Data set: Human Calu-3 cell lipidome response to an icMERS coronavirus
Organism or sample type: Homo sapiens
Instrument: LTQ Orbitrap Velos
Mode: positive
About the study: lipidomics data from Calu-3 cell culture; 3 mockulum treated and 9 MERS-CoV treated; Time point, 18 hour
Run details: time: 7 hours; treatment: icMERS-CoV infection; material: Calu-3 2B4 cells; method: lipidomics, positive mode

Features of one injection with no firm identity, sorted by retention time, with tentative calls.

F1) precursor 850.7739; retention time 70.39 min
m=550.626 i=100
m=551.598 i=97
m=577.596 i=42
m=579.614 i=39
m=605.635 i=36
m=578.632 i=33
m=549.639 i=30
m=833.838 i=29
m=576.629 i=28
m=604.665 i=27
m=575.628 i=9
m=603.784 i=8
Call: Best ion formula, uncertain: C53H102NO6+. The selected precursor is its M+2 isotope peak.

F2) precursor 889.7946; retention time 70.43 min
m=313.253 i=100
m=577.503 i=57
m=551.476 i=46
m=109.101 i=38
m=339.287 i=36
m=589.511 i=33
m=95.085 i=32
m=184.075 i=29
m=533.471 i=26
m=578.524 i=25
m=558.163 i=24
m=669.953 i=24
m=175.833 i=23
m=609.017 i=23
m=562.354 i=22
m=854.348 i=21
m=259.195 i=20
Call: Best ion formula, uncertain: C55H105N2O6+. This ion alone may not settle the call.

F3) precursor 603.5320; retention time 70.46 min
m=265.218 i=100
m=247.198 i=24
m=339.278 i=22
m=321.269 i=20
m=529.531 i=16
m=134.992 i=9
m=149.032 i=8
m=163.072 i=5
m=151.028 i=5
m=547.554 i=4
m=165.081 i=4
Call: The ion is C39H71O4+. A better scan would help confirm this.

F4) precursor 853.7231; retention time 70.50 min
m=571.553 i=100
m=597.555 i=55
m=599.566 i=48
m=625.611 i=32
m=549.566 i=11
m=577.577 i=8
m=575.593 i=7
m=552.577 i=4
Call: The ion is C53H98NaO6+. A better scan would help confirm this.

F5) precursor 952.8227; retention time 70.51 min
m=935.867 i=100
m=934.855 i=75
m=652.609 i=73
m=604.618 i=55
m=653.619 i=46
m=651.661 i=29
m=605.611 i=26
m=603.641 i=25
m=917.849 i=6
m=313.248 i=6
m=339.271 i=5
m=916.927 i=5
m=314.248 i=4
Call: Best ion formula, uncertain: C61H108NO6+. The selected precursor is its M+2 isotope peak.

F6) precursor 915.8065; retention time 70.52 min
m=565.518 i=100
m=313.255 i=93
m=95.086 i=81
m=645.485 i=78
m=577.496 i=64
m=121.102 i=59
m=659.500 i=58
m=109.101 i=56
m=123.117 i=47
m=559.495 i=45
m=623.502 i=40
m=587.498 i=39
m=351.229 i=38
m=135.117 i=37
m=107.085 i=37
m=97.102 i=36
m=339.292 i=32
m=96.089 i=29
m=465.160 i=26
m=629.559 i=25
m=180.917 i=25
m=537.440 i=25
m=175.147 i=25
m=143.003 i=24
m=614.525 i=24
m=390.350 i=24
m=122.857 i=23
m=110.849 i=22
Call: Fragments with one fitting formula: 135.117 C10H15+, 123.117 C9H15+, 121.102 C9H13+, 109.101 C8H13+, 107.085 C8H11+, 97.102 C7H13+, 95.086 C7H11+.

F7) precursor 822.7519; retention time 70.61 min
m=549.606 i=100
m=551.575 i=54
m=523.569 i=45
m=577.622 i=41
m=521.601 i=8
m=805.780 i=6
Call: Best ion formula, uncertain: C51H100NO6+. A better scan would help confirm this.

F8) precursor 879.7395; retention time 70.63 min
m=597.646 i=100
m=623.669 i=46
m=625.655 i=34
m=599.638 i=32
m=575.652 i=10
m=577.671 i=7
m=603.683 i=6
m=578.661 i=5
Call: Best ion formula, uncertain: C57H99O6+. A better scan would help confirm this.

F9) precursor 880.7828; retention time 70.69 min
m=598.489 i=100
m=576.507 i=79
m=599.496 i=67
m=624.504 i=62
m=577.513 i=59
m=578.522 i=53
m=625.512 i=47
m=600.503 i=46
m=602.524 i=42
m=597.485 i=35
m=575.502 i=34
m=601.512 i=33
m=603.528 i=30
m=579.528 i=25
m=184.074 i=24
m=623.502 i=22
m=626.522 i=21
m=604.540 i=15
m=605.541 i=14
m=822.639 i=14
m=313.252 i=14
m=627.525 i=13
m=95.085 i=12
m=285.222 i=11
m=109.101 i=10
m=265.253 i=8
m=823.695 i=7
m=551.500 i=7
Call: Fragments with one fitting formula: 109.101 C8H13+, 95.085 C7H11+.

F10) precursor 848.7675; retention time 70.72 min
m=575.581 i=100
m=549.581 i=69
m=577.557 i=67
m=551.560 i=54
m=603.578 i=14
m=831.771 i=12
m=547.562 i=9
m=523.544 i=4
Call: Best ion formula, uncertain: C53H102NO6+. A better scan would help confirm this.

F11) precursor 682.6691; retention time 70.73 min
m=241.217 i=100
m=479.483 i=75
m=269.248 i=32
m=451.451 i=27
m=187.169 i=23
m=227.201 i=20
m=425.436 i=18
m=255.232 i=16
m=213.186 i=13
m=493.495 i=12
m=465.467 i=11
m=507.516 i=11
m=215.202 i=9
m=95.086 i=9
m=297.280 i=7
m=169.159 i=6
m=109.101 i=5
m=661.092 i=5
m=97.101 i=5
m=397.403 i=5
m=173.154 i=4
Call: [M+NH4]+ of C43H84O4; a weak lead is 9-hexadecanoyloxyheptacosanoic acid, CCCCCCCCCCCCCCCCCCC(CCCCCCCC(=O)O)OC(=O)CCCCCCCCCCCCCCC or something close to it. Estimated probability 0.51.
Annotated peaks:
95.086 C7H11+
97.101 C7H13+
109.101 C8H13+
169.159 C11H21O+
173.154 C10H21O2+
187.169 C11H23O2+
213.186 C13H25O2+
227.201 C14H27O2+
241.217 C15H29O2+
255.232 C16H31O2+
269.248 C17H33O2+
297.280 C19H37O2+
397.403 C26H53O2+
425.436 C28H57O2+
451.451 C30H59O2+
465.467 C31H61O2+
479.483 C32H63O2+
507.516 C34H67O2+

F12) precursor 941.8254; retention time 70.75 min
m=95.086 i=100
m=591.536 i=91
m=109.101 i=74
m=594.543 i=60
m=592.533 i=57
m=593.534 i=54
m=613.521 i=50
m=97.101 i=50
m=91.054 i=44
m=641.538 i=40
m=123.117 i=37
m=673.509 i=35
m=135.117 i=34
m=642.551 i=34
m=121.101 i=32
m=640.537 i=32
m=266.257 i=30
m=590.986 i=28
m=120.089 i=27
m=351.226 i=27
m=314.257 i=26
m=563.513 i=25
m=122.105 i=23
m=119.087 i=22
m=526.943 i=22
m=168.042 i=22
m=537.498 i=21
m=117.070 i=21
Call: Best ion formula, uncertain: C59H109N2O6+. This ion alone may not settle the call. Estimated probability 0.77.
Annotated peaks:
91.054 C7H7+
95.086 C7H11+
97.101 C7H13+
109.101 C8H13+
117.070 C9H9+
119.087 C9H11+
121.101 C9H13+
123.117 C9H15+
135.117 C10H15+
168.042 C8H8O4+•
537.498 C33H65N2O3+
563.513 C35H67N2O3+
591.536 C38H71O4+
613.521 C40H69O4+
641.538 C41H71NO4+•

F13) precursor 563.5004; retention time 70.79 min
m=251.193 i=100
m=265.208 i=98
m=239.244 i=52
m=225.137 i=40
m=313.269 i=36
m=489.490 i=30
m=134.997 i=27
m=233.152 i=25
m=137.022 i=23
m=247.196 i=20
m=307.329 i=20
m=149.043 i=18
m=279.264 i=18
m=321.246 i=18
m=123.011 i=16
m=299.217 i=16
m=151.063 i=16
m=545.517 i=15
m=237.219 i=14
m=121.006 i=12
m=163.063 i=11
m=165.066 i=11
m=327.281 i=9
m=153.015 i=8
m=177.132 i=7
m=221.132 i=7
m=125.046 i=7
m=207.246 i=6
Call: The ion is C36H67O4+. A better scan would help confirm this.

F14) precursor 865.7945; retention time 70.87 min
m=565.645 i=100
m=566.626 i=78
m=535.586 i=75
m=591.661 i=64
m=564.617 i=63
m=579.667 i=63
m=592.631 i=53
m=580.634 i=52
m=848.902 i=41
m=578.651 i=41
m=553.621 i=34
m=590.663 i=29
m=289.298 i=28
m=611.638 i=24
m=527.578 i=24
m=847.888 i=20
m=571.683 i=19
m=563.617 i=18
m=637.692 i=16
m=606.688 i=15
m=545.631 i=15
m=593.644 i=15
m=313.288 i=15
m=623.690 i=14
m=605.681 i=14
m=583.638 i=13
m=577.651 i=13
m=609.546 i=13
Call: Best ion formula, uncertain: C53H105N2O6+. This ion alone may not settle the call.

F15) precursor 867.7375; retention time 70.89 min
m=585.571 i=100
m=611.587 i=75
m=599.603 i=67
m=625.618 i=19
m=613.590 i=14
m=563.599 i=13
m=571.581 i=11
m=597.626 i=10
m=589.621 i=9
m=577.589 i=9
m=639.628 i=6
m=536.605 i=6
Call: The ion is C54H100NaO6+. A better scan would help confirm this.

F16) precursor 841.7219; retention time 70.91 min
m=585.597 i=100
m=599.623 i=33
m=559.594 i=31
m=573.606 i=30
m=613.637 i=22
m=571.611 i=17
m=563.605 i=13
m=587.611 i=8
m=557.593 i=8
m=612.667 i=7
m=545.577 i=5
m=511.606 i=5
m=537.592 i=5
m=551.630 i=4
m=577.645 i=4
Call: The ion is C52H98NaO6+. A better scan would help confirm this.

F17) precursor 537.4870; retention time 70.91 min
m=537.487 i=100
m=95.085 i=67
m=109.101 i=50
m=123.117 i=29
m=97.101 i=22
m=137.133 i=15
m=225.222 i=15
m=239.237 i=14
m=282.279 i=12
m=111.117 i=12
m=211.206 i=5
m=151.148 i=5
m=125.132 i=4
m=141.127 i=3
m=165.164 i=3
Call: Best ion formula, uncertain: C34H65O4+.
Annotated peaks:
95.085 C7H11+
97.101 C7H13+
109.101 C8H13+
111.117 C8H15+
123.117 C9H15+
125.132 C9H17+
137.133 C10H17+
141.127 C9H17O+
151.148 C11H19+
165.164 C12H21+
211.206 C14H27O+
225.222 C15H29O+
239.237 C16H31O+
537.487 precursor

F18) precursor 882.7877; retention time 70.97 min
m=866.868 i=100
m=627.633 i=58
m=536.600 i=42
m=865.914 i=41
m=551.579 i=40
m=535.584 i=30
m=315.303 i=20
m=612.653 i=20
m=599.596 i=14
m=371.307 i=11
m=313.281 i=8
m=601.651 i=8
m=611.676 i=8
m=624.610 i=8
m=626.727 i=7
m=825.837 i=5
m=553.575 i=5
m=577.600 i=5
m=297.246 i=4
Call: Best ion formula, uncertain: C57H104NO5+.

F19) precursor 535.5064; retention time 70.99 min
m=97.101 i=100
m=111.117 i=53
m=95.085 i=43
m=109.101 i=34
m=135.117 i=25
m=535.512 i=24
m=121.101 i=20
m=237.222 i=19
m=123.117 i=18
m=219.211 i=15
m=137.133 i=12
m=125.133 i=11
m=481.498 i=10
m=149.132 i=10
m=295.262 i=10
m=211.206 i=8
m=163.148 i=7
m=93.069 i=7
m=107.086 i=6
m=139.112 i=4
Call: Best ion formula, uncertain: C35H67O3+. Estimated probability 0.58.
Annotated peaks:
93.069 C7H9+
95.085 C7H11+
97.101 C7H13+
107.086 C8H11+
109.101 C8H13+
111.117 C8H15+
121.101 C9H13+
123.117 C9H15+
125.133 C9H17+
135.117 C10H15+
137.133 C10H17+
139.112 C9H15O+
149.132 C11H17+
163.148 C12H19+
211.206 C14H27O+
219.211 C16H27+
237.222 C16H29O+
295.262 C19H35O2+
481.498 C32H65O2+
535.512 precursor
